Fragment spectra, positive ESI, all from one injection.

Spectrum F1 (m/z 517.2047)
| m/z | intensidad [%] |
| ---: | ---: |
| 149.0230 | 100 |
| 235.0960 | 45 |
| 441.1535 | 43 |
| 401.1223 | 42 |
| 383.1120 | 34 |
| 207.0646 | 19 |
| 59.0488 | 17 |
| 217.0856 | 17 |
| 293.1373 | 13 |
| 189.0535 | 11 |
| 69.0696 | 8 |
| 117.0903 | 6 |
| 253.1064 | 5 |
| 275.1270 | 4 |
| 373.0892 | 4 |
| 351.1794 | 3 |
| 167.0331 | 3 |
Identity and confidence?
Ion C27H33O10+, likely [M+H]+ of C27H32O10; structure open. Confidence 0.71. RT = 983 s.
Peak formulas, by exact mass: 441.1535 C24H25O8+ loss of C3H8O2; 401.1223 C21H21O8+ loss of C6H12O2; 383.1120 C21H19O7+ loss of C6H14O3; 293.1373 C16H21O5+; 275.1270 C16H19O4+; 253.1064 C13H17O5+; 235.0960 C13H15O4+; 217.0856 C13H13O3+; 207.0646 C11H11O4+; 189.0535 C11H9O3+; 149.0230 C8H5O3+; 117.0903 C6H13O2+; 69.0696 C5H9+; 59.0488 C3H7O+

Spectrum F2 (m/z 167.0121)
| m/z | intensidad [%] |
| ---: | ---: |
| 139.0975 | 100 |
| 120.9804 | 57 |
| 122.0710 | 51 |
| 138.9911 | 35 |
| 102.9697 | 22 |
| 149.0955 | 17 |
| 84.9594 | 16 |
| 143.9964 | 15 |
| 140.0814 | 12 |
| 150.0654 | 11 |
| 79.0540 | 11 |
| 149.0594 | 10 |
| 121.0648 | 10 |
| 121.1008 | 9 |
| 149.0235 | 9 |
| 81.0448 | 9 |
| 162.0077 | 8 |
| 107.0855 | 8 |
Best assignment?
Not annotated. RT = 997 s

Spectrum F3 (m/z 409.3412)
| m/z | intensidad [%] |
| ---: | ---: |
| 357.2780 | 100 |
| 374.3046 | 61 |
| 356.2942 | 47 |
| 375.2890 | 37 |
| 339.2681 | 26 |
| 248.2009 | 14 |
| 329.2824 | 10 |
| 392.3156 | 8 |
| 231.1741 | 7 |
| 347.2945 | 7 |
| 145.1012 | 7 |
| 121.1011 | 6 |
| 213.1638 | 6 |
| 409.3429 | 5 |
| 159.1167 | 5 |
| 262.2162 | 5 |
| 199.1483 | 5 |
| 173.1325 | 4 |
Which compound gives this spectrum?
Best ion formula, uncertain: C24H45N2O3+. Much of the strong signal is not assigned to this ion. RT = 1005 s

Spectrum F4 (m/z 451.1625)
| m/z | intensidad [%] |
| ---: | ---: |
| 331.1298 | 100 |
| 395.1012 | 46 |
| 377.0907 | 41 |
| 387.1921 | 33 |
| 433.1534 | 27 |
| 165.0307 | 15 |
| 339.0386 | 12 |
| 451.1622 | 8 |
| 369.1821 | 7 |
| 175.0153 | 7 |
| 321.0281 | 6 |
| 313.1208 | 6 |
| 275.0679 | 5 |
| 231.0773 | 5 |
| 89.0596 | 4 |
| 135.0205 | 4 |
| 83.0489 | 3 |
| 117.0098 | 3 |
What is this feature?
Candidate ion formulas, none certain: C24H29NaO5P+ 0.13. Losses from the precursor: H2O to 433.1534, C4H8 to 395.1012. RT = 1018 s

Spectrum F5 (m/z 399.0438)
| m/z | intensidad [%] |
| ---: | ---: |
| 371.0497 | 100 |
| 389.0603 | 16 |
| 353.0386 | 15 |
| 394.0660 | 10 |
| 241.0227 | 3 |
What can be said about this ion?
Candidate ion formulas, none certain: C10H15N4O11S+ 0.19; C14H17NaO10P+ 0.13. Losses from the precursor: CO to 371.0497, CH2O2 to 353.0386. RT = 1020 s

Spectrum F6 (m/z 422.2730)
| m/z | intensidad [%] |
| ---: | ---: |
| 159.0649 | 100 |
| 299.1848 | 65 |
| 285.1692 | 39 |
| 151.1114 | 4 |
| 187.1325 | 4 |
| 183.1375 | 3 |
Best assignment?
Candidate ion formulas, none certain: C20H40NO8+ 0.16. Small ions: 159.0649 C7H11O4+. RT = 1046 s

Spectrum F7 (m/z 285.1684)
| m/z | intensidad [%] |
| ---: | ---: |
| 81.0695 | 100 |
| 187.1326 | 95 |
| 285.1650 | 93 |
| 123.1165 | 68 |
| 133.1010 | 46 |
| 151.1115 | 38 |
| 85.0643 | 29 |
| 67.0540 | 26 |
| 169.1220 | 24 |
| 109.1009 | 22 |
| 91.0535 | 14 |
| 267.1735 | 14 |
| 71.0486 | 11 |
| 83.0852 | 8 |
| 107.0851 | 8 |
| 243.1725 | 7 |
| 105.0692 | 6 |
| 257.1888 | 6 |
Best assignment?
Candidate ion formulas, none certain: C15H25O5+ 0.82. Under C15H25O5+: assigned ions: 187.1326 C10H19O3+, 169.1220 C10H17O2+, 151.1115 C10H15O+, 133.1010 C10H13+, 123.1165 C9H15+, 109.1009 C8H13+, 107.0851 C8H11+, 105.0692 C8H9+, 91.0535 C7H7+, 85.0643 C5H9O+, 83.0852 C6H11+, 81.0695 C6H9+, 71.0486 C4H7O+, 67.0540 C5H7+. Losses from the precursor: C6H10O5 to 123.1165. RT = 1047 s

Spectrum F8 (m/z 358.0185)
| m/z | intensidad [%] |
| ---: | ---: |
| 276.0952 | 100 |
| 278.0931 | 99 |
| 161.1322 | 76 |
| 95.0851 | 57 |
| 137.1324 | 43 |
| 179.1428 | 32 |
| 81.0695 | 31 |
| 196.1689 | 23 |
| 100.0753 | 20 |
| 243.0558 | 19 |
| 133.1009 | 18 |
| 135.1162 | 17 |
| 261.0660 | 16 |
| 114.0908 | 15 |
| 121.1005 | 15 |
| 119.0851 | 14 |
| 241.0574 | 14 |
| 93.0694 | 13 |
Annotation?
Small ions: 137.1324 C10H17+, 135.1162 C10H15+, 133.1009 C10H13+, 121.1005 C9H13+, 119.0851 C9H11+, 114.0908 C6H12NO+, 100.0753 C5H10NO+, 95.0851 C7H11+, 93.0694 C7H9+, 81.0695 C6H9+. RT = 1056 s

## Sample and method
Acquired on: LTQ Orbitrap Elite
Study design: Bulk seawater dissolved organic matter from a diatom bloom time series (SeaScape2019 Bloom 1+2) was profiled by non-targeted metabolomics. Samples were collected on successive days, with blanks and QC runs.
Run type: blank
Dataset: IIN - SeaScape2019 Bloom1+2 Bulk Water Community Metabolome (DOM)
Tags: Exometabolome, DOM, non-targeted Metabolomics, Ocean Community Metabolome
